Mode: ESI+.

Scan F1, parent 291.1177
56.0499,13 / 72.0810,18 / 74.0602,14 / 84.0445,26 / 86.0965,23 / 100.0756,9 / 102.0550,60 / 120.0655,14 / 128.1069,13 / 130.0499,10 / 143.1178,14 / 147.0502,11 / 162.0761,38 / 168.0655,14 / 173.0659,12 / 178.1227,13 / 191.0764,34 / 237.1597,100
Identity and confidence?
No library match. No confident formula. Losses from the precursor: C5H7NO3 to 162.0761. Small ions: 168.0655 C8H10NO3+, 162.0761 C6H12NO4+, 143.1178 C7H15N2O+, 130.0499 C5H8NO3+, 128.1069 C7H14NO+, 120.0655 C4H10NO3+, 102.0550 C4H8NO2+, 100.0756 C5H10NO+, 86.0965 C5H12N+, 84.0445 C4H6NO+, 74.0602 C3H8NO+, 72.0810 C4H10N+, 56.0499 C3H6N+. Often a marker: 86.0965 (leucine or isoleucine immonium), 84.0445 (glutamate or glutamine fragment); isomers are possible. Eluted at 0.4 min.

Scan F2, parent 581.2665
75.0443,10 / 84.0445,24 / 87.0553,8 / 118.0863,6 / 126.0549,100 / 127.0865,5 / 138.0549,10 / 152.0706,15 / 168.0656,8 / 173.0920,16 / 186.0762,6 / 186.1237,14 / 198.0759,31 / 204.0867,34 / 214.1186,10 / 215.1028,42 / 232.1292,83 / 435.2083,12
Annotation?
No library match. Formula candidates: C23H41N4O13+ 0.22. Losses from the precursor: C6H10O4 to 435.2083. Small ions: 173.0920 C7H13N2O3+, 168.0656 C8H10NO3+, 152.0706 C8H10NO2+, 138.0549 C7H8NO2+, 126.0549 C6H8NO2+, 118.0863 C5H12NO2+, 87.0553 C3H7N2O+, 84.0445 C4H6NO+, 75.0443 C3H7O2+. Often a marker: 84.0445 (glutamate or glutamine fragment); isomers are possible. Eluted at 0.4 min.

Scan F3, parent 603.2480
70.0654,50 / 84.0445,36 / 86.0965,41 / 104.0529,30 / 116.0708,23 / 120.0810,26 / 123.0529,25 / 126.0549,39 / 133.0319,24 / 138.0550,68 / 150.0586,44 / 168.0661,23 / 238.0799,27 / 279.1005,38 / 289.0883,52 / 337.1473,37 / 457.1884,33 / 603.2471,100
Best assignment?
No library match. No confident formula. Small ions: 168.0661 C8H10NO3+, 138.0550 C7H8NO2+, 126.0549 C6H8NO2+, 120.0810 C8H10N+, 116.0708 C5H10NO2+, 86.0965 C5H12N+, 84.0445 C4H6NO+, 70.0654 C4H8N+. Often a marker: 120.0810 (phenylalanine immonium), 86.0965 (leucine or isoleucine immonium), 84.0445 (glutamate or glutamine fragment); isomers are possible. Eluted at 0.5 min.

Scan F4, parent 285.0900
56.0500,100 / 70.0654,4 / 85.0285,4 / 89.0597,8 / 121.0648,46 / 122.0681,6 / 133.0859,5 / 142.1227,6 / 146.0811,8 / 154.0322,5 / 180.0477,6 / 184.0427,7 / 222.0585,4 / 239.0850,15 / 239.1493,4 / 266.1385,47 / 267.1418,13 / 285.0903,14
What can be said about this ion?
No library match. No confident formula. Losses from the precursor: CH2O2 to 239.0850. Small ions: 146.0811 C6H12NO3+, 142.1227 C8H16NO+, 121.0648 C8H9O+, 89.0597 C4H9O2+, 56.0500 C3H6N+. Eluted at 0.6 min.

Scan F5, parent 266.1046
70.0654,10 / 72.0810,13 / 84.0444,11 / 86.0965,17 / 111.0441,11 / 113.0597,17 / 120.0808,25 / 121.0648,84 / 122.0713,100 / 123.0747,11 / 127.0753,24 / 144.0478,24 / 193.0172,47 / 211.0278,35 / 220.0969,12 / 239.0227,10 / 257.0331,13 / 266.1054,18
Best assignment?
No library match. No confident formula. Small ions: 127.0753 C7H11O2+, 122.0713 C6H8N3+, 121.0648 C8H9O+, 120.0808 C8H10N+, 113.0597 C6H9O2+, 86.0965 C5H12N+, 84.0444 C4H6NO+, 72.0810 C4H10N+, 70.0654 C4H8N+. Often a marker: 120.0808 (phenylalanine immonium), 86.0965 (leucine or isoleucine immonium); isomers are possible. Eluted at 0.6 min.

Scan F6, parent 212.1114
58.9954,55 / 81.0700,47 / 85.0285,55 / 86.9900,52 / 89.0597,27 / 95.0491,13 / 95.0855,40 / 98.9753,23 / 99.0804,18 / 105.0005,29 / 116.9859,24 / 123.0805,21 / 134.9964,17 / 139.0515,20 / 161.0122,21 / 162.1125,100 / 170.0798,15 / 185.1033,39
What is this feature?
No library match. No confident formula. Small ions: 162.1125 C7H16NO3+, 123.0805 C8H11O+, 99.0804 C6H11O+, 95.0855 C7H11+, 95.0491 C6H7O+, 89.0597 C4H9O2+, 81.0700 C6H9+. Often a marker: 89.0597 (polyethylene glycol unit); isomers are possible. Eluted at 0.6 min.

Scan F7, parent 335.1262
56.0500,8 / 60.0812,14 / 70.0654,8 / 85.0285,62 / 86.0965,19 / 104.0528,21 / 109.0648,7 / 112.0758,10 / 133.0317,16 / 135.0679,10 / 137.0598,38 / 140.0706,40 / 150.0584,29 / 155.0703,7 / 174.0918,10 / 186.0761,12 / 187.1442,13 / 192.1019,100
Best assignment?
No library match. Formula candidates: C13H23N2O6S+ 0.17. Small ions: 155.0703 C8H11O3+, 140.0706 C7H10NO2+, 112.0758 C6H10NO+, 109.0648 C7H9O+, 86.0965 C5H12N+, 85.0285 C4H5O2+, 70.0654 C4H8N+, 60.0812 C3H10N+, 56.0500 C3H6N+. Often a marker: 86.0965 (leucine or isoleucine immonium), 85.0285 (the acylcarnitine marker); isomers are possible. Eluted at 0.6 min.

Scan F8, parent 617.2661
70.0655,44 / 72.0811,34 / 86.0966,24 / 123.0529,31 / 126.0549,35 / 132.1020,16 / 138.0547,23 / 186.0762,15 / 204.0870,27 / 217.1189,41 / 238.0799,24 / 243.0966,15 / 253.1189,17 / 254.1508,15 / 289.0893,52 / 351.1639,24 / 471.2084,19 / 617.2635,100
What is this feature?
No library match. Formula candidates: C26H41N4O13+ 0.35. Losses from the precursor: C6H10O4 to 471.2084. Small ions: 138.0547 C7H8NO2+, 132.1020 C6H14NO2+, 126.0549 C6H8NO2+, 86.0966 C5H12N+, 72.0811 C4H10N+, 70.0655 C4H8N+. Often a marker: 86.0966 (leucine or isoleucine immonium), 70.0655 (proline immonium); isomers are possible. Eluted at 0.6 min.

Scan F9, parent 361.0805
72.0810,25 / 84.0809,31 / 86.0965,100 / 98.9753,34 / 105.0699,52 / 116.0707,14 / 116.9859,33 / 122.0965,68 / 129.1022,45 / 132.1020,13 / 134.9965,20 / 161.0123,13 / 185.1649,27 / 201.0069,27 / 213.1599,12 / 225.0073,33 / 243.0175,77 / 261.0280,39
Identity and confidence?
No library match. Formula candidates: C12H17N4O7S+ 0.28. Small ions: 132.1020 C6H14NO2+, 129.1022 C6H13N2O+, 122.0965 C8H12N+, 116.0707 C5H10NO2+, 105.0699 C8H9+, 86.0965 C5H12N+, 84.0809 C5H10N+, 72.0810 C4H10N+. Often a marker: 86.0965 (leucine or isoleucine immonium), 84.0809 (lysine or pipecolate immonium); isomers are possible. Eluted at 0.6 min.

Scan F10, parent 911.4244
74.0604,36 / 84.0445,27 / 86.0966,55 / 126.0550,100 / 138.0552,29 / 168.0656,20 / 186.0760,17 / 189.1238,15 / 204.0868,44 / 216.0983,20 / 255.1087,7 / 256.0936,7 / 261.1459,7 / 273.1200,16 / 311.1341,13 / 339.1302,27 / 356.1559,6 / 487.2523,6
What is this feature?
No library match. No confident formula. Small ions: 168.0656 C8H10NO3+, 138.0552 C7H8NO2+, 126.0550 C6H8NO2+, 86.0966 C5H12N+, 84.0445 C4H6NO+, 74.0604 C3H8NO+. Often a marker: 86.0966 (leucine or isoleucine immonium), 84.0445 (glutamate or glutamine fragment); isomers are possible. Eluted at 0.7 min.

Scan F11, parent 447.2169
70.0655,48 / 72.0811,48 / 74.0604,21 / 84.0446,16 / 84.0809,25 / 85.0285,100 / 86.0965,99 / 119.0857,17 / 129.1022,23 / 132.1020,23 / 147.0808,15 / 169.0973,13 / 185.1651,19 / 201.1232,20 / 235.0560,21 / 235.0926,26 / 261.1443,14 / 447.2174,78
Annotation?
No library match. Formula candidates: C20H35N2O7S+ 0.12. Small ions: 169.0973 C8H13N2O2+, 132.1020 C6H14NO2+, 129.1022 C6H13N2O+, 119.0857 C9H11+, 86.0965 C5H12N+, 85.0285 C4H5O2+, 84.0809 C5H10N+, 84.0446 C4H6NO+, 74.0604 C3H8NO+, 72.0811 C4H10N+, 70.0655 C4H8N+. Often a marker: 86.0965 (leucine or isoleucine immonium), 84.0809 (lysine or pipecolate immonium), 84.0446 (glutamate or glutamine fragment); isomers are possible. Eluted at 0.7 min.

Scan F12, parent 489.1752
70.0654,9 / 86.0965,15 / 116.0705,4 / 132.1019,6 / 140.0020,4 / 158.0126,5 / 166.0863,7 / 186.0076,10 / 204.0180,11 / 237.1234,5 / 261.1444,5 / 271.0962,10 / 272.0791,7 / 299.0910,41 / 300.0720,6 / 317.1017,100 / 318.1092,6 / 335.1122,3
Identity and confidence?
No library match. No confident formula. Small ions: 132.1019 C6H14NO2+, 86.0965 C5H12N+, 70.0654 C4H8N+. Eluted at 0.7 min.

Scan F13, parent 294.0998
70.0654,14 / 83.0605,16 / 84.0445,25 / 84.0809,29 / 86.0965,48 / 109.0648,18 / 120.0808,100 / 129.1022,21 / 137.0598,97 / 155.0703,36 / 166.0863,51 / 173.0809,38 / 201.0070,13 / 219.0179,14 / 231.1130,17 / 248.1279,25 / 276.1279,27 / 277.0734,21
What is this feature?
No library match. Formula candidates: C11H20NO6S+ 0.24. Losses from the precursor: NH3 to 277.0734. Small ions: 155.0703 C8H11O3+, 129.1022 C6H13N2O+, 120.0808 C8H10N+, 109.0648 C7H9O+, 86.0965 C5H12N+, 84.0809 C5H10N+, 84.0445 C4H6NO+, 83.0605 C4H7N2+, 70.0654 C4H8N+. Often a marker: 120.0808 (phenylalanine immonium), 86.0965 (leucine or isoleucine immonium), 84.0809 (lysine or pipecolate immonium); isomers are possible. Eluted at 0.8 min.

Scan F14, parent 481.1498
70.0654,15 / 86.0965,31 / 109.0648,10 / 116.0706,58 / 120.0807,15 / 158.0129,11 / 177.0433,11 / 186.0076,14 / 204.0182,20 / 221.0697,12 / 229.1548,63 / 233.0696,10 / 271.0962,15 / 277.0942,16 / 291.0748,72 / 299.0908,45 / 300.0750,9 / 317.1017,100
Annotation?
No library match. No confident formula. Small ions: 120.0807 C8H10N+, 116.0706 C5H10NO2+, 109.0648 C7H9O+, 86.0965 C5H12N+, 70.0654 C4H8N+. Often a marker: 86.0965 (leucine or isoleucine immonium), 70.0654 (proline immonium); isomers are possible. Eluted at 0.8 min.

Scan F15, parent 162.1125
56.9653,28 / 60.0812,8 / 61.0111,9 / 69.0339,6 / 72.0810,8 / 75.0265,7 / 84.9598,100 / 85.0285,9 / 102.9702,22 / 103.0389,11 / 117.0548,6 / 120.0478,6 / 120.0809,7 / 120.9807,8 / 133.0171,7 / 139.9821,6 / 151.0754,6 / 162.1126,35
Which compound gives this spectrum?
Best ion formula, uncertain: C7H16NO3+. Much of the strong signal is not assigned to this ion. Eluted at 0.9 min.

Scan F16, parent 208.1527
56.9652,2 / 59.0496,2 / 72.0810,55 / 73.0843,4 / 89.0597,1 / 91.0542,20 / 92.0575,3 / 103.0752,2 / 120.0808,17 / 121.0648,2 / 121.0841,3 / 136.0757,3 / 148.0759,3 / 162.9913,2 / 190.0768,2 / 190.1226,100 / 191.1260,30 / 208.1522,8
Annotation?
Likely formula C12H18N2O ([M+H]+, ion C12H19N2O+). Likely class: Benzene and substituted derivatives. The selected precursor is its M+1 isotope peak. Confidence 0.93. Eluted at 1.0 min.

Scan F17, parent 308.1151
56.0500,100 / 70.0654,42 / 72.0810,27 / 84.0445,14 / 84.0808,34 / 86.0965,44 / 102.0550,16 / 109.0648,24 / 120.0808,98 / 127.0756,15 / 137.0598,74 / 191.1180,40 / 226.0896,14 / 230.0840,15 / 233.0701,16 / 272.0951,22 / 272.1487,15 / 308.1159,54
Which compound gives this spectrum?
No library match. No confident formula. Losses from the precursor: 2 H2O to 272.0951. Small ions: 127.0756 C7H11O2+, 120.0808 C8H10N+, 109.0648 C7H9O+, 102.0550 C4H8NO2+, 86.0965 C5H12N+, 84.0808 C5H10N+, 84.0445 C4H6NO+, 72.0810 C4H10N+, 70.0654 C4H8N+, 56.0500 C3H6N+. Often a marker: 120.0808 (phenylalanine immonium), 86.0965 (leucine or isoleucine immonium), 84.0808 (lysine or pipecolate immonium); isomers are possible. Eluted at 1.1 min.

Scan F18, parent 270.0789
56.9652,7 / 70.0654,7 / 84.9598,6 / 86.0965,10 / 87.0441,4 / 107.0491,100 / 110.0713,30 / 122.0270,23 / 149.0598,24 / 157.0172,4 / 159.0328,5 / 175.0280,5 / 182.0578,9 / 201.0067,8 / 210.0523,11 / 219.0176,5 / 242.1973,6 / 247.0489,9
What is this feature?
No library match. No confident formula. Small ions: 107.0491 C7H7O+, 86.0965 C5H12N+, 70.0654 C4H8N+. Eluted at 1.1 min.

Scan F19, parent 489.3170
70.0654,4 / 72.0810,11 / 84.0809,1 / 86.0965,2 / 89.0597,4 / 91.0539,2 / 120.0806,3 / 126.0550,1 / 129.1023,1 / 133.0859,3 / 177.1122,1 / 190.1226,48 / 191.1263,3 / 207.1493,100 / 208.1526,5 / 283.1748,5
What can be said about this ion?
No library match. Formula candidates: C24H45N2O8+ 0.54. If C24H45N2O8+: peaks explained: 283.1748 C12H27O7+, 207.1493 C12H19N2O+, 190.1226 C12H16NO+, 72.0810 C4H10N+. Eluted at 1.1 min.

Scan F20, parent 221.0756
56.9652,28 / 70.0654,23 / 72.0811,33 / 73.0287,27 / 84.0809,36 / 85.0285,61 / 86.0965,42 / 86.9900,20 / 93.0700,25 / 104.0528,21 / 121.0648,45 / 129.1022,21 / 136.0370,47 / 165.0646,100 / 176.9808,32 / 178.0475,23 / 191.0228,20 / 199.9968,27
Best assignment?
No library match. No confident formula. Small ions: 121.0648 C8H9O+, 93.0700 C7H9+, 85.0285 C4H5O2+, 73.0287 C3H5O2+, 70.0654 C4H8N+. Often a marker: 70.0654 (proline immonium); isomers are possible. Eluted at 1.2 min.

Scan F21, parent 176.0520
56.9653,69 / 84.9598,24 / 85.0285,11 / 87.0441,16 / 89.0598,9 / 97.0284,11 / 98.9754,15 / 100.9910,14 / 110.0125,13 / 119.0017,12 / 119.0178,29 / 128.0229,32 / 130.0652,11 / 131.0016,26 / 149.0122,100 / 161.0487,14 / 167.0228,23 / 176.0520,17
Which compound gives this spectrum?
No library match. No confident formula. Small ions: 130.0652 C9H8N+. Eluted at 1.2 min.

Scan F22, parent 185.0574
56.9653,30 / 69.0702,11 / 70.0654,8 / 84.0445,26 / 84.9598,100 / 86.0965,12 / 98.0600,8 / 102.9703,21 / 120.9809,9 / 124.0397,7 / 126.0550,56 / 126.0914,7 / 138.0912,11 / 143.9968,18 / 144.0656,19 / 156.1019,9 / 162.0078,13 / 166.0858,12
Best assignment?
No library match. No confident formula. Small ions: 126.0550 C6H8NO2+, 124.0397 C6H6NO2+, 98.0600 C5H8NO+, 84.0445 C4H6NO+, 70.0654 C4H8N+. Often a marker: 84.0445 (glutamate or glutamine fragment); isomers are possible. Eluted at 1.3 min.

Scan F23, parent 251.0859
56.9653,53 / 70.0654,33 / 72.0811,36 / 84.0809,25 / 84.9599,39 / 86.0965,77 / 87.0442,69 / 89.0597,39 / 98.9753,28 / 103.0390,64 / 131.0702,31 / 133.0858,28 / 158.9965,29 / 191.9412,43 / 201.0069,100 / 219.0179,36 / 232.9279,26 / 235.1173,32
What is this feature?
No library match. No confident formula. Small ions: 103.0390 C4H7O3+, 89.0597 C4H9O2+, 87.0442 C4H7O2+, 86.0965 C5H12N+, 84.0809 C5H10N+, 72.0811 C4H10N+, 70.0654 C4H8N+. Often a marker: 89.0597 (polyethylene glycol unit), 86.0965 (leucine or isoleucine immonium), 84.0809 (lysine or pipecolate immonium); isomers are possible. Eluted at 1.5 min.

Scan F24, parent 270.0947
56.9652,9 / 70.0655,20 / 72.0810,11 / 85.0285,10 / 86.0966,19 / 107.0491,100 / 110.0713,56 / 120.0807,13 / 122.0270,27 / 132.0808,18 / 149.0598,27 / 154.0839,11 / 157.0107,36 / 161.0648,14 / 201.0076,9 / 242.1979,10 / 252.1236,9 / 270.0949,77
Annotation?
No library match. No confident formula. Small ions: 132.0808 C9H10N+, 120.0807 C8H10N+, 110.0713 C5H8N3+, 107.0491 C7H7O+, 86.0966 C5H12N+, 85.0285 C4H5O2+, 72.0810 C4H10N+, 70.0655 C4H8N+. Often a marker: 110.0713 (histidine immonium), 86.0966 (leucine or isoleucine immonium), 70.0655 (proline immonium); isomers are possible. Eluted at 1.5 min.

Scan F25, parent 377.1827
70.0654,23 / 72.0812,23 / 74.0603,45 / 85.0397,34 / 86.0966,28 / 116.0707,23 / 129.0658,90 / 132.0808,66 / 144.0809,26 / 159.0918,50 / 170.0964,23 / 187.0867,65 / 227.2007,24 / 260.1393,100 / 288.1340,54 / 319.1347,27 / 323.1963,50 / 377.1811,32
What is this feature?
[M+H]+ of C18H24N4O5; a weak lead is CC(NC(=O)C(Cc1c[nH]c2ccccc12)NC(=O)C(N)C(C)O)C(=O)O or something close to it. Confidence 0.53. Eluted at 1.6 min.
Ranked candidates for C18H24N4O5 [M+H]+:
  53% CC(NC(=O)C(Cc1c[nH]c2ccccc12)NC(=O)C(N)C(C)O)C(=O)O
  47% something else
Fragment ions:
  377.1811 = C18H25N4O5+ (precursor)
  288.1340 = C15H18N3O3+ (loss of C3H7NO2)
  260.1393 = C14H18N3O2+
  187.0867 = C11H11N2O+
  170.0964 = C12H12N+
  159.0918 = C10H11N2+
  144.0809 = C10H10N+
  132.0808 = C9H10N+
  129.0658 = C5H9N2O2+
  116.0707 = C5H10NO2+
  86.0966 = C5H12N+
  85.0397 = C3H5N2O+
  74.0603 = C3H8NO+
  72.0812 = C4H10N+
  70.0654 = C4H8N+

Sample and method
Sample origin: Homo sapiens
Mass spectrometer: Q Exactive
Study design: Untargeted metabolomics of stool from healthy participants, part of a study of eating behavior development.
Method: C18 RP-UHPLC, Q Exactive, positive mode
Extract: ethanol-water (9:1)
Material: stool
Clinical group: healthy
Dataset: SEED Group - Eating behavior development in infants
